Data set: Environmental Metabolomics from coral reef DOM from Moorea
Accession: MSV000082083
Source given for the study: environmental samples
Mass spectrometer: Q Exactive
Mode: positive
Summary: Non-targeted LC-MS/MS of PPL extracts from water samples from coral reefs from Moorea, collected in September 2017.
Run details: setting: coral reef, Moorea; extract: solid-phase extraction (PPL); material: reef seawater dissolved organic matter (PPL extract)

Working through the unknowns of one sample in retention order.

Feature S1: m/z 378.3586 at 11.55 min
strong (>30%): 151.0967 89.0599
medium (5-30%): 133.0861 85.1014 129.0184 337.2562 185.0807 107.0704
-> Low-mass fragments fit 151.0967 C6H15O4+, 133.0861 C6H13O3+, 107.0704 C4H11O3+, 89.0599 C4H9O2+, 85.1014 C6H13+.

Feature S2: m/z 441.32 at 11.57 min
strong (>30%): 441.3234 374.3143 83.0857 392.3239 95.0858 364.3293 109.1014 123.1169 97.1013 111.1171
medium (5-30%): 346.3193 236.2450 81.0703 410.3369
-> Low-mass fragments fit 123.1169 C9H15+, 111.1171 C8H15+, 109.1014 C8H13+, 97.1013 C7H13+, 95.0858 C7H11+, 83.0857 C6H11+, 81.0703 C6H9+.

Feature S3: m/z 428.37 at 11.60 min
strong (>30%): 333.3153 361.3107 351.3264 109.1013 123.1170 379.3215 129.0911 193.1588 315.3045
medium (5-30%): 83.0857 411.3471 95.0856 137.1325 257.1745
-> Low-mass fragments fit 137.1325 C10H17+, 129.0911 C7H13O2+, 123.1170 C9H15+, 109.1013 C8H13+, 95.0856 C7H11+, 83.0857 C6H11+.

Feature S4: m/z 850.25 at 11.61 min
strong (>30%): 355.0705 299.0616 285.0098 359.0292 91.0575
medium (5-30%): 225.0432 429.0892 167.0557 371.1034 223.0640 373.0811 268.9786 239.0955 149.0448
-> Likely siloxane background ion. Estimated probability 0.95.

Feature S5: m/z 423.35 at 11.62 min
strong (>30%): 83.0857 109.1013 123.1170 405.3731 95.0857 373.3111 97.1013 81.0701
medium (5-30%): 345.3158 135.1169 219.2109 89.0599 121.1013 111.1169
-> Low-mass fragments fit 135.1169 C10H15+, 123.1170 C9H15+, 121.1013 C9H13+, 111.1169 C8H15+, 109.1013 C8H13+, 97.1013 C7H13+, 95.0857 C7H11+, 89.0599 C4H9O2+, 83.0857 C6H11+, 81.0701 C6H9+.

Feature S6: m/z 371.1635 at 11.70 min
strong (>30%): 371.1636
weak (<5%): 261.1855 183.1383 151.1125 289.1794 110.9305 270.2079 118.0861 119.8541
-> Likely siloxane background ion. This scan alone may not settle the call. Estimated probability 0.93.

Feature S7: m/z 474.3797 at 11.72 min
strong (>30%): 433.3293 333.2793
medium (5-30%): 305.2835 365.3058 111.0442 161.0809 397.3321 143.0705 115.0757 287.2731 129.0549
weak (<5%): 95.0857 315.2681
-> Low-mass fragments fit 143.0705 C7H11O3+, 129.0549 C6H9O3+, 115.0757 C6H11O2+, 111.0442 C6H7O2+.

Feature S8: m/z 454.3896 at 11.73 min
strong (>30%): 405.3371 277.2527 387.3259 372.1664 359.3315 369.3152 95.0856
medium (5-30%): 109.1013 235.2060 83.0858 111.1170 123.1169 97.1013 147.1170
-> Low-mass fragments fit 147.1170 C11H15+, 123.1169 C9H15+, 111.1170 C8H15+, 109.1013 C8H13+, 97.1013 C7H13+, 95.0856 C7H11+, 83.0858 C6H11+.
